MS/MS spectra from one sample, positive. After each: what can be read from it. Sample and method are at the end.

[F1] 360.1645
strong (>30%): 163.0736 [C10H11O2+] 105.0324 [C7H5O+]
medium (5-30%): 164.0753
weak (<5%): 106.0359 177.0910 294.0392 299.1877 113.0712 197.0790 219.0735 321.1067
What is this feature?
Tentative composition C16H26NO8+. A better scan would help confirm this. Estimated probability 0.74. Retention time: 1.4 min.

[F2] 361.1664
strong (>30%): 163.0736 [C10H11O2+] 105.0313 [C7H5O+]
medium (5-30%): 164.0788
weak (<5%): 321.1127 199.0544 106.0351 177.0960 274.1592 256.0694 341.1280 165.0792 234.0309 288.0955 140.0467 304.1048 159.0949 229.0394 322.0963
Which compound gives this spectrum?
Tentative composition C20H25O6+. This ion alone may not settle the call. Estimated probability 0.55. Retention time: 1.5 min.

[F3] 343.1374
strong (>30%): 163.0735 [C10H11O2+] 105.0323 [C7H5O+]
medium (5-30%): 164.0769
weak (<5%): 319.1497 294.9662 301.1375 309.1983 107.0462 255.0334 245.1519 156.0776 302.0110 195.0524 341.2603 261.1787 321.9404 322.9150
What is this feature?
Tentative composition C16H23O8+. This ion alone may not settle the call. Estimated probability 0.74. Retention time: 1.5 min.

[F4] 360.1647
strong (>30%): 163.0735 [C10H11O2+]
medium (5-30%): 105.0326 [C7H5O+] 164.0760 106.0353
weak (<5%): 340.2141 195.0994 167.0330 184.0956 275.0981
Which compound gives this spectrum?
C16H26NO8+; most likely C16H22O8 as [M+NH4]+. No structure assigned. A better scan would help confirm this. Estimated probability 0.77. Retention time: 1.6 min.

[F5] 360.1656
strong (>30%): 163.0733 [C10H11O2+]
medium (5-30%): 105.0322 [C7H5O+] 164.0768
weak (<5%): 321.1102 176.0577 262.0726 261.0950 111.0927 325.2054 358.1983 98.9525 140.0468 181.0494 197.0845 283.1796 319.1283
Best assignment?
C16H26NO8+; most likely C16H22O8 as [M+NH4]+. No structure assigned. A better scan would help confirm this. Estimated probability 0.73. Retention time: 1.6 min.

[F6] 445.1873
strong (>30%): 265.1414
medium (5-30%): 247.1298 266.1450 159.1173 [C12H15+] 248.1346
weak (<5%): 111.0429 235.1283 [C12H20NaO3+] 193.0813 147.0768 95.0465 217.1215 131.0831 133.0634 283.1548 121.0635 267.1473 185.1301 351.2185
Best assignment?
Tentative composition C22H30NaO8+. A better scan would help confirm this. Estimated probability 0.57. Retention time: 2.4 min.

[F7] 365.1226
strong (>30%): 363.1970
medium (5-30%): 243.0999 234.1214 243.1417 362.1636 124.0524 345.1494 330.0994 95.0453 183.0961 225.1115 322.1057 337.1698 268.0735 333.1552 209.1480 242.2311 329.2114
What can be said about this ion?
Tentative composition C18H21O8+. This ion alone may not settle the call. Retention time: 2.5 min.

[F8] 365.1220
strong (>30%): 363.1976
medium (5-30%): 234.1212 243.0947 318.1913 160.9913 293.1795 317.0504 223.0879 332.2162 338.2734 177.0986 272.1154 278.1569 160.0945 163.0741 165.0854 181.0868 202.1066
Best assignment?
Tentative composition C18H21O8+. This ion alone may not settle the call. Retention time: 2.6 min.

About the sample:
Organism: Homo sapiens
Mass spectrometer: maXis
Study design: Skin swabs from two human subjects were collected over a grid of body sites and time points to map molecules across the skin surface. Beauty products, chemical standards, cosmetic ingredients, human cells and microbe extracts were run as references for molecular networking.
Material: skin swab
Dataset: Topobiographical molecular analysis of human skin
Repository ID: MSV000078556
